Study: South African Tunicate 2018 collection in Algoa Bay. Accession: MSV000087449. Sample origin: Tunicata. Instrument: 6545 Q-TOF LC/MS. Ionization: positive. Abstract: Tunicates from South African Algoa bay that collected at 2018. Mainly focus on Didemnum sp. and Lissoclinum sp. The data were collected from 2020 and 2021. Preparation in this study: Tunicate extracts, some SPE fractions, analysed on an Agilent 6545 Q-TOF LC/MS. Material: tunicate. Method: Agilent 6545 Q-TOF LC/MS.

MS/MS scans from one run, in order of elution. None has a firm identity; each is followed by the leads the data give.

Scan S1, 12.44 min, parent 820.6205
89.059 6
184.072 91
185.077 44
223.084 18 C11H13NO4+•
281.241 7
387.285 27
465.298 14 C23H46O7P+
507.372 8
551.462 6
664.447 6
761.551 8 C45H78O7P+ (loss of C3H9N)
785.759 7
802.683 11
820.615 100 C48H87NO7P+ (precursor)
Call: Likely formula C48H86NO7P ([M+H]+, ion C48H87NO7P+). Class: Glycerophospholipids. A better scan would help confirm this.

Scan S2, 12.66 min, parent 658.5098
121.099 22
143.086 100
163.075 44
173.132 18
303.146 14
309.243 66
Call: Fragments with one fitting formula: 173.132 C13H17+, 143.086 C11H11+. No confident formula. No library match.

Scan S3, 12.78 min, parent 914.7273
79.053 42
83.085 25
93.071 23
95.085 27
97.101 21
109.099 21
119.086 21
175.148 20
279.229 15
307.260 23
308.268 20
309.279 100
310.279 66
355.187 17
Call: Fragments with one fitting formula: 119.086 C9H11+, 97.101 C7H13+, 95.085 C7H11+, 83.085 C6H11+, 79.053 C6H7+. No confident formula. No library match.

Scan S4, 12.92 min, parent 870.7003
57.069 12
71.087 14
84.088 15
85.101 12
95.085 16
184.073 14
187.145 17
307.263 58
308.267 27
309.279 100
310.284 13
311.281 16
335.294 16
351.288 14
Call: Fragments with one fitting formula: 95.085 C7H11+, 85.101 C6H13+. No confident formula. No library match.

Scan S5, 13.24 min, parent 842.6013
60.055 68
71.085 55 C5H11+
85.102 32 C6H13+
146.983 67 C4H4O4P+
184.075 46
189.128 49 C13H17O+
197.080 45 C10H13O4+
244.990 49
263.173 45
311.231 35
573.435 41
659.529 40
660.536 36
783.531 100 C45H77NaO7P+ (loss of C3H9N)
Call: Tentatively the lipid PC O-40:6 (C48H86NO7P, [M+Na]+). This ion alone may not settle the call.

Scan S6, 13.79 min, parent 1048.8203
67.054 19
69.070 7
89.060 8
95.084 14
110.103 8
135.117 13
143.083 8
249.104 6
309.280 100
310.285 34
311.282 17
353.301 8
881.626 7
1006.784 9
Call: Fragments with one fitting formula: 135.117 C10H15+, 89.060 C4H9O2+, 69.070 C5H9+, 67.054 C5H7+. No confident formula. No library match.

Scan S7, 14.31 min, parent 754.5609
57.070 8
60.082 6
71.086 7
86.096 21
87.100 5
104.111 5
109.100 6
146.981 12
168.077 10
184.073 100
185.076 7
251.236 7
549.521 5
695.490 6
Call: Fragments with one fitting formula: 86.096 C5H12N+, 71.086 C5H11+, 57.070 C4H9+. No confident formula. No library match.

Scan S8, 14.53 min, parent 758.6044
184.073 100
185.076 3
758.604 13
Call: Ion formula probably C43H85NO7P+. Class: Glycerophospholipids.

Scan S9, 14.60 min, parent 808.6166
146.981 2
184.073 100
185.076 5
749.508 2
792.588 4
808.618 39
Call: Ion formula probably C47H85NO7P+.

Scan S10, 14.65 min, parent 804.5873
57.033 3
57.070 7 C4H9+
60.080 5 C3H10N+
69.069 4
71.086 8 C5H11+
83.084 3
85.101 3
86.096 32 C5H12N+
104.106 4 C5H14NO+
124.999 11
146.981 5 C2H5NaO4P+
168.078 10
184.073 100
185.076 3
Call: Ion formula probably C45H84NNaO7P+. This ion alone may not settle the call.
